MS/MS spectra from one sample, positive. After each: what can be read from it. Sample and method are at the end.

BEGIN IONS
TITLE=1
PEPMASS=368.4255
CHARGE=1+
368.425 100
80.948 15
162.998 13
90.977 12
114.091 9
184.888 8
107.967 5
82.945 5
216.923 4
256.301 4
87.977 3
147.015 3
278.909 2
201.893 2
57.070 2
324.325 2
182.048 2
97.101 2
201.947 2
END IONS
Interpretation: Tentative composition C25H54N+. tR 5.0 min.

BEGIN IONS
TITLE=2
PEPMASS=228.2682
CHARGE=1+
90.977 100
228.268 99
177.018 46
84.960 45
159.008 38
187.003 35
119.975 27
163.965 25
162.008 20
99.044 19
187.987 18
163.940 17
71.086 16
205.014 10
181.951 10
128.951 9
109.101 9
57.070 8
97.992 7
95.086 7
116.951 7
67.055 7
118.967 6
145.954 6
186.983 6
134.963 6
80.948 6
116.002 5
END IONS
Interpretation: Tentative composition C15H34N+. This spectrum alone may not be enough to confirm it. Much of the strong signal is not assigned to this ion. tR 3.9 min.

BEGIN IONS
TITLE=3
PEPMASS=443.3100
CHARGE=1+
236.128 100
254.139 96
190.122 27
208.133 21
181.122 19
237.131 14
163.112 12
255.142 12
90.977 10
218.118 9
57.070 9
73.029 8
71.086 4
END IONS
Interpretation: Fragments with one fitting formula: 163.112 C11H15O+, 73.029 C3H5O2+, 57.070 C4H9+. tR 4.2 min.

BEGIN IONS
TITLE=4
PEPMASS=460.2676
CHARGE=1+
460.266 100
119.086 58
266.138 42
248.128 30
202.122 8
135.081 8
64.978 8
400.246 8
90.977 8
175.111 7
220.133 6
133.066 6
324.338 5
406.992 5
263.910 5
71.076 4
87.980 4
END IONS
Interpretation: Candidate ion formulas, none certain: C24H39NNaO6+ (score 0.14, explains 72%). Neutral losses: C2H4O2 to 400.246. Fragments with one fitting formula: 135.081 C9H11O+, 119.086 C9H11+. tR 4.7 min.

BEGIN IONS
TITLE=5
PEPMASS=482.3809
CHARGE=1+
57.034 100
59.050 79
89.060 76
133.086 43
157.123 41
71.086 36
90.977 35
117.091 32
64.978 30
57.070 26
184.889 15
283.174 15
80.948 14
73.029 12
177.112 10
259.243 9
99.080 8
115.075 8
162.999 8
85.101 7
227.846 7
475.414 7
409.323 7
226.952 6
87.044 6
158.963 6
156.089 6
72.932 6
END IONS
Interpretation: Fragments with one fitting formula: 157.123 C9H17O2+, 133.086 C6H13O3+, 117.091 C6H13O2+, 89.060 C4H9O2+, 87.044 C4H7O2+, 85.101 C6H13+, 73.029 C3H5O2+, 71.086 C5H11+, 59.050 C3H7O+, 57.070 C4H9+, 57.034 C3H5O+. tR 5.1 min.

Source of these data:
Acquired on: Q Exactive
Study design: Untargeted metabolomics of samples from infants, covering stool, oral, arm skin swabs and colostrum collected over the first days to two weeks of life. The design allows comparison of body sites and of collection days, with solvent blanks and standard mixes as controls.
Run type: blank
Method: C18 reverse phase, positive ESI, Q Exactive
